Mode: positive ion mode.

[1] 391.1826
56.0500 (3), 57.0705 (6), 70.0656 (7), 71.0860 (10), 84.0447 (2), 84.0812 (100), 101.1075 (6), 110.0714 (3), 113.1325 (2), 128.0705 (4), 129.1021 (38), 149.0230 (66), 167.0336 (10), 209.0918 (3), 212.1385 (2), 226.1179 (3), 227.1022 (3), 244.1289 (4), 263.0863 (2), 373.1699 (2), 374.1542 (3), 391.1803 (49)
Best ion formula, uncertain: C15H27N4O8+. CE 30.
Ranked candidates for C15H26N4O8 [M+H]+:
  Lys-Asp-Glu, NCCCCC(N)C(=O)NC(CC(=O)O)C(=O)NC(CCC(=O)O)C(=O)O: 0.14
  Glu-Asp-Lys, NCCCCC(NC(=O)C(CC(=O)O)NC(=O)C(N)CCC(=O)O)C(=O)O: 0.08
  Lys-Glu-Asp, NCCCCC(N)C(=O)NC(CCC(=O)O)C(=O)NC(CC(=O)O)C(=O)O: 0.06
  CC(=O)NC(CO)C(=O)NC(CC(=O)O)C(=O)NC(CCCCN)C(=O)O: 0.04
  other: 0.68
Assigned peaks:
  57.0705 = C4H9+
  70.0656 = C4H8N+
  71.0860 = C5H11+
  84.0812 = C5H10N+
  101.1075 = C5H13N2+
  129.1021 = C6H13N2O+
  149.0230 = C8H5O3+
  167.0336 = C8H7O4+
  244.1289 = C10H18N3O4+
  391.1803 = precursor

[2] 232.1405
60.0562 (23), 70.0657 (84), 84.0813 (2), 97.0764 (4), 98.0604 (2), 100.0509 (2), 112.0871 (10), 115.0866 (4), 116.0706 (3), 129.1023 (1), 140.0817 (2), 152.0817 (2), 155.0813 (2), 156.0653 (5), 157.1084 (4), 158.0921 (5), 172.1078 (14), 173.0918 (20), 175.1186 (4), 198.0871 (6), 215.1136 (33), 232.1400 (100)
Tentatively Gly-Arg, N=C(N)NCCCC(NC(=O)CN)C(=O)O or a related isomer (C8H17N5O3, [M+H]+). CE 30.
Ranked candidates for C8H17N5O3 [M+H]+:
  Gly-Arg, N=C(N)NCCCC(NC(=O)CN)C(=O)O: 0.64
  Arginylglycine, N=C(N)NCCCC(N)C(=O)NCC(=O)O: 0.03
  other: 0.33
Assigned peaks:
  70.0657 = C4H8N+
  97.0764 = C5H9N2+
  112.0871 = C5H10N3+
  115.0866 = C5H11N2O+
  157.1084 = C6H13N4O+ (C2H5NO2 lost)
  158.0921 = C6H12N3O2+ (C2H6N2O lost)
  172.1078 = C7H14N3O2+ (CH4N2O lost)
  173.0918 = C7H13N2O3+ (CH5N3 lost)
  175.1186 = C6H15N4O2+ (C2H3NO lost)
  215.1136 = C8H15N4O3+ (NH3 lost)
  232.1400 = precursor

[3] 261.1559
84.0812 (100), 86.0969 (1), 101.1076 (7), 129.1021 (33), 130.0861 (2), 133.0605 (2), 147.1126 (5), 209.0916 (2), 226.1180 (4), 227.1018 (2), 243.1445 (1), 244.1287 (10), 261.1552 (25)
Tentatively Asparaginyl-Lysine, NCCCCC(NC(=O)C(N)CC(N)=O)C(=O)O or a related isomer (C10H20N4O4, [M+H]+). Likely class: Carboxylic acids and derivatives. CE 30.
Ranked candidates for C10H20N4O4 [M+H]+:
  Asparaginyl-Lysine, NCCCCC(NC(=O)C(N)CC(N)=O)C(=O)O: 0.64
  other: 0.36
Assigned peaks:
  84.0812 = C5H10N+
  101.1076 = C5H13N2+
  129.1021 = C6H13N2O+
  147.1126 = C6H15N2O2+
  244.1287 = C10H18N3O4+ (NH3 lost)
  261.1552 = precursor

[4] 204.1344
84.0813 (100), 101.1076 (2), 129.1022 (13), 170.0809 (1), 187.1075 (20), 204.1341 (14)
Tentatively lysylglycine, NCCCCC(N)C(=O)NCC(=O)O or a related isomer (C8H17N3O3, [M+H]+). CE 30.
Ranked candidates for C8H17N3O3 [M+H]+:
  lysylglycine, NCCCCC(N)C(=O)NCC(=O)O: 0.67
  other: 0.33
Assigned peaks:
  84.0813 = C5H10N+
  129.1022 = C6H13N2O+ (C2H5NO2 lost)
  187.1075 = C8H15N2O3+ (NH3 lost)
  204.1341 = precursor

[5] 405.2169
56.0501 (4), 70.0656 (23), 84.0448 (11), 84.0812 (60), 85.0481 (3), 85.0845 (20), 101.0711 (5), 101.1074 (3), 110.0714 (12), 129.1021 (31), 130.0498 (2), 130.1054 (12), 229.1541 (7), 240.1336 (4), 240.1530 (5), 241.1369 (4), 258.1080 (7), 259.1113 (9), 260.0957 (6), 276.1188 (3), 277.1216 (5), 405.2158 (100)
C16H30N5O7+; most likely C16H29N5O7 as [M+H]+. No structure assigned. The selected precursor is its M+1 isotope peak. CE 30.

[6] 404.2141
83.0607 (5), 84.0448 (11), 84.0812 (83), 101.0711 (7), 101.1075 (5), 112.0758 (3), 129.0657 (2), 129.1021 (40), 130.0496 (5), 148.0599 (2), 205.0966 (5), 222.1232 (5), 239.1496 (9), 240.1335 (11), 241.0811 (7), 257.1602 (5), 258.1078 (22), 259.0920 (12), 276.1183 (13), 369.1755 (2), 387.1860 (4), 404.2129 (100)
Tentatively Lys-Gln-Glu, NCCCCC(N)C(=O)NC(CCC(N)=O)C(=O)NC(CCC(=O)O)C(=O)O or a related isomer (C16H29N5O7, [M+H]+). CE 30.
Ranked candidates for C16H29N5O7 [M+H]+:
  Lys-Gln-Glu, NCCCCC(N)C(=O)NC(CCC(N)=O)C(=O)NC(CCC(=O)O)C(=O)O: 0.53
  other: 0.47
Assigned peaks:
  83.0607 = C4H7N2+
  84.0448 = C4H6NO+
  84.0812 = C5H10N+
  101.0711 = C4H9N2O+
  101.1075 = C5H13N2+
  129.1021 = C6H13N2O+
  130.0496 = C5H8NO3+
  205.0966 = C11H13N2O2+
  222.1232 = C11H16N3O2+
  240.1335 = C11H18N3O3+
  257.1602 = C11H21N4O3+
  258.1078 = C10H16N3O5+
  259.0920 = C10H15N2O6+
  276.1183 = C10H18N3O6+
  404.2129 = precursor

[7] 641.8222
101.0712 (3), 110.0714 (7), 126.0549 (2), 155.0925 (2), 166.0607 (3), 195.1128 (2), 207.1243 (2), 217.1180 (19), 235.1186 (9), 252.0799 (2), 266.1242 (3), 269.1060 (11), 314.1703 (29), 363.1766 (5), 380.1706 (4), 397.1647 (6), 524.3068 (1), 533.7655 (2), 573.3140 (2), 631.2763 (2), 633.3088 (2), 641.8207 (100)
Fragments with one fitting formula: 155.0925 C6H11N4O+, 126.0549 C6H8NO2+, 110.0714 C5H8N3+, 101.0712 C4H9N2O+. Commonly read as 110.0714 (histidine immonium), though other structures fit. Formula: undetermined. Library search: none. CE 30.

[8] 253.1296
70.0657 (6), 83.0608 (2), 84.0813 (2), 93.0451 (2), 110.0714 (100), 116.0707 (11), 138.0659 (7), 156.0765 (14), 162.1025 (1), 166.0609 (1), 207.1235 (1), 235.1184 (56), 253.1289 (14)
Tentatively Histidylproline, NC(Cc1c[nH]cn1)C(=O)N1CCCC1C(=O)O or a related isomer (C11H16N4O3, [M+H]+). CE 30.
Ranked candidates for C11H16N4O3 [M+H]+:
  Histidylproline, NC(Cc1c[nH]cn1)C(=O)N1CCCC1C(=O)O: 0.54
  Pro-His, O=C(O)C(Cc1cnc[nH]1)NC(=O)C1CCCN1: 0.03
  other: 0.43
Assigned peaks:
  70.0657 = C4H8N+
  110.0714 = C5H8N3+
  116.0707 = C5H10NO2+
  138.0659 = C6H8N3O+
  156.0765 = C6H10N3O2+ (C5H7NO lost)
  235.1184 = C11H15N4O2+ (H2O lost)
  253.1289 = precursor

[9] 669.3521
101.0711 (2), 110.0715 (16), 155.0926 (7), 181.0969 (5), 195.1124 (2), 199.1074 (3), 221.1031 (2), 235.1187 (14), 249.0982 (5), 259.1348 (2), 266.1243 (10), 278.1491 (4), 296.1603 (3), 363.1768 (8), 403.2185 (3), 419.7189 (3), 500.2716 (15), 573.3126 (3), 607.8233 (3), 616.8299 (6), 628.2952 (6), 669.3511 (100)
Fragments with one fitting formula: 155.0926 C6H11N4O+, 110.0715 C5H8N3+, 101.0711 C4H9N2O+. Commonly read as 110.0715 (histidine immonium), though other structures fit. Formula: undetermined. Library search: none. CE 30.

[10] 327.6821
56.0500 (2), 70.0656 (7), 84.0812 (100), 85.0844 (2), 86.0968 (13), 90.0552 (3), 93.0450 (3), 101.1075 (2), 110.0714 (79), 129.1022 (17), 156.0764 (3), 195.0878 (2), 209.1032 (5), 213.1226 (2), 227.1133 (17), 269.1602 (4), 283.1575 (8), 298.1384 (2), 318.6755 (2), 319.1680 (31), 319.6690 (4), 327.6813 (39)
Fragments with one fitting formula: 110.0714 C5H8N3+, 86.0968 C5H12N+, 84.0812 C5H10N+, 70.0656 C4H8N+. Commonly read as 110.0714 (histidine immonium), 84.0812 (lysine or pipecolate immonium), though other structures fit. Formula: undetermined. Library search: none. CE 30.

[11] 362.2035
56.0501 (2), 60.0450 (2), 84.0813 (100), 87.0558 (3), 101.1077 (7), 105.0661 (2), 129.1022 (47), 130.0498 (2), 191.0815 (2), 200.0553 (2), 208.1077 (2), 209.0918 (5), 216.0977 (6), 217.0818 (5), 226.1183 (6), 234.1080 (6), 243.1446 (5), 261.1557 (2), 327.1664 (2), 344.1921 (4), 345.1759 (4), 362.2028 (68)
Tentatively Lys-Thr-Asn, CC(O)C(NC(=O)C(N)CCCCN)C(=O)NC(CC(N)=O)C(=O)O or a related isomer (C14H27N5O6, [M+H]+). CE 30.
Assigned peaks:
  84.0813 = C5H10N+
  101.1077 = C5H13N2+
  129.1022 = C6H13N2O+
  216.0977 = C8H14N3O4+
  217.0818 = C8H13N2O5+
  226.1183 = C10H16N3O3+
  234.1080 = C8H16N3O5+
  243.1446 = C10H19N4O3+
  362.2028 = precursor

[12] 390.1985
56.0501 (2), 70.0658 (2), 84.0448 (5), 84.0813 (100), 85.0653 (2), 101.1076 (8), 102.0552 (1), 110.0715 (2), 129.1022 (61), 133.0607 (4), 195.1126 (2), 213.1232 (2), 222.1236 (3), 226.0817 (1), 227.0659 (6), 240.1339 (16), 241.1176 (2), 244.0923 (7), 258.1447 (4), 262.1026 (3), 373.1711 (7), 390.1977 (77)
Tentatively Lys-Asn-Glu, NCCCCC(N)C(=O)NC(CC(N)=O)C(=O)NC(CCC(=O)O)C(=O)O or a related isomer (C15H27N5O7, [M+H]+). CE 30.
Assigned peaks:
  84.0448 = C4H6NO+
  84.0813 = C5H10N+
  101.1076 = C5H13N2+
  129.1022 = C6H13N2O+
  227.0659 = C9H11N2O5+
  240.1339 = C11H18N3O3+
  244.0923 = C9H14N3O5+
  258.1447 = C11H20N3O4+
  373.1711 = C15H25N4O7+ (NH3 lost)
  390.1977 = precursor

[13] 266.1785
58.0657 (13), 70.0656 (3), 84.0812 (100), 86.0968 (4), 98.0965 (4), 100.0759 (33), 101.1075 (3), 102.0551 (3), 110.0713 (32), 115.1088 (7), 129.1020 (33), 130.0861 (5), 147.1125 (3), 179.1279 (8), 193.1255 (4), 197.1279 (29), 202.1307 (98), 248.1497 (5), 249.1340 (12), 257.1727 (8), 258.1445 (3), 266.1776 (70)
Formula: undetermined. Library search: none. CE 30.

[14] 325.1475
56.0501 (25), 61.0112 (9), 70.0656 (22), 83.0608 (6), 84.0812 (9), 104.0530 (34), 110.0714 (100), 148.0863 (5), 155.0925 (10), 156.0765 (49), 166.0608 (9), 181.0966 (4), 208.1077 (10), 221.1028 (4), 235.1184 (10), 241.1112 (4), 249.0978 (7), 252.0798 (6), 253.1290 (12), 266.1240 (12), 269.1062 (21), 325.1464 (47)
Fragments with one fitting formula: 156.0765 C6H10N3O2+, 155.0925 C6H11N4O+, 110.0714 C5H8N3+, 84.0812 C5H10N+, 83.0608 C4H7N2+, 70.0656 C4H8N+. Commonly read as 110.0714 (histidine immonium), 70.0656 (proline immonium), though other structures fit. Formula: undetermined. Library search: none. CE 30.

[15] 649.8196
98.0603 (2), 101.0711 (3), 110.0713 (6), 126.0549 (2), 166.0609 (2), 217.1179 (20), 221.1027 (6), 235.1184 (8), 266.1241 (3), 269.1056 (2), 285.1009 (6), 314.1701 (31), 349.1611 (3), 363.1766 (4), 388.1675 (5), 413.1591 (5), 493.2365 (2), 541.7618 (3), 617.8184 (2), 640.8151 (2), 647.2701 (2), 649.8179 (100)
Fragments with one fitting formula: 126.0549 C6H8NO2+, 110.0713 C5H8N3+, 101.0711 C4H9N2O+. Commonly read as 110.0713 (histidine immonium), though other structures fit. Formula: undetermined. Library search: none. CE 30.

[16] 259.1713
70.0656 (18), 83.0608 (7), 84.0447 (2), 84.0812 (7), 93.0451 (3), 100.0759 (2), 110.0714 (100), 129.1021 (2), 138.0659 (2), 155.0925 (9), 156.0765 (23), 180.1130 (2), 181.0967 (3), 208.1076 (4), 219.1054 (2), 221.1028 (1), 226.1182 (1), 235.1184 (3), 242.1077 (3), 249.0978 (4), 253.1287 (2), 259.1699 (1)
Fragments with one fitting formula: 110.0714 C5H8N3+. Commonly read as 110.0714 (histidine immonium), though other structures fit. Formula: undetermined. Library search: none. CE 30.

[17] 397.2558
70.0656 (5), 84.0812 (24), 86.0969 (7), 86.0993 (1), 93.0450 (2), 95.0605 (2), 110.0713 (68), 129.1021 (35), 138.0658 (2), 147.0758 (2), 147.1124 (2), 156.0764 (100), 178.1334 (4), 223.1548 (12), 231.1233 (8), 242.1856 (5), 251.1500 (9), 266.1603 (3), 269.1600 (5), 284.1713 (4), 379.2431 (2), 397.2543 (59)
Tentatively CC(C)CC(NC(=O)C(Cc1cnc[nH]1)NC(=O)C(N)CCCCN)C(=O)O or a related isomer (C18H32N6O4, [M+H]+). CE 30.
Assigned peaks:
  70.0656 = C4H8N+
  84.0812 = C5H10N+
  86.0969 = C5H12N+
  110.0713 = C5H8N3+
  129.1021 = C6H13N2O+
  156.0764 = C6H10N3O2+
  223.1548 = C11H19N4O+
  242.1856 = C12H24N3O2+
  251.1500 = C12H19N4O2+
  284.1713 = C12H22N5O3+
  397.2543 = precursor

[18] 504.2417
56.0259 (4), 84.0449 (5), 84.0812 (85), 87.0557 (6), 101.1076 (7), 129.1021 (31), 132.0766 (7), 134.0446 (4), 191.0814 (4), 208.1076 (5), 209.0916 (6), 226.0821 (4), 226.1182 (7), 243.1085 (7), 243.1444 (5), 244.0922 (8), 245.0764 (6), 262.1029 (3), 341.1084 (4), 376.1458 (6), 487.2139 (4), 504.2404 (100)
Fragments with one fitting formula: 129.1021 C6H13N2O+, 101.1076 C5H13N2+, 87.0557 C3H7N2O+, 84.0812 C5H10N+, 84.0449 C4H6NO+. Commonly read as 84.0812 (lysine or pipecolate immonium), though other structures fit. Ranked ion formulas (unconfirmed): C19H34N7O9+ 0.13. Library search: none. CE 30.

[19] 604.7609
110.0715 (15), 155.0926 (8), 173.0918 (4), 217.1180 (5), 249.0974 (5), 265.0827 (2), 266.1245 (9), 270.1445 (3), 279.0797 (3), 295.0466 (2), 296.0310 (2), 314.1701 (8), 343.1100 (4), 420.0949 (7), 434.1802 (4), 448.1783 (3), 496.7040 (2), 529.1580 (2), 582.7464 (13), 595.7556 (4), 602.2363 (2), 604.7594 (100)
Fragments with one fitting formula: 173.0918 C7H13N2O3+, 155.0926 C6H11N4O+, 110.0715 C5H8N3+. Commonly read as 110.0715 (histidine immonium), though other structures fit. Formula: undetermined. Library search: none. CE 30.

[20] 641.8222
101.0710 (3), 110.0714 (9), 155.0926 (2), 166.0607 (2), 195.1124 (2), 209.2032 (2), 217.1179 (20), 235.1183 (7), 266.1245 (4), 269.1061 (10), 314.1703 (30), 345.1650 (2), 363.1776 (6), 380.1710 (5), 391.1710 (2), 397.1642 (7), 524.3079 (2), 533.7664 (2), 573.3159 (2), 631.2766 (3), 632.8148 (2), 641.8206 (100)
Fragments with one fitting formula: 155.0926 C6H11N4O+, 110.0714 C5H8N3+, 101.0710 C4H9N2O+. Commonly read as 110.0714 (histidine immonium), though other structures fit. Formula: undetermined. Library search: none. CE 30.

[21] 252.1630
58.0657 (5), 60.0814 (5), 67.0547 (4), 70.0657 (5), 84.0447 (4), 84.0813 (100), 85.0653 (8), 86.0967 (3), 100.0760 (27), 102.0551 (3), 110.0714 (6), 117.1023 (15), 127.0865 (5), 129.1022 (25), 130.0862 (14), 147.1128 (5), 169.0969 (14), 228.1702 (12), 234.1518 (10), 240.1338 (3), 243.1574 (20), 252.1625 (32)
Mass differences fit H2O to 234.1518. Ranked ion formulas (unconfirmed): C11H26NO3S+ 0.22. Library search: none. CE 30.

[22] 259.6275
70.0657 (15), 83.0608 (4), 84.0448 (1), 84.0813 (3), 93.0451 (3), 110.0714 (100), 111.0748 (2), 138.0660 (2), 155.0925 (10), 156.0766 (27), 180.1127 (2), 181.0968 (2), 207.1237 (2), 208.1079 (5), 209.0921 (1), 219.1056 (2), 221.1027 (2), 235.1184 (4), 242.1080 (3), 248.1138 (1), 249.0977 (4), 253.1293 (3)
Formula: undetermined. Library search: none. CE 30.
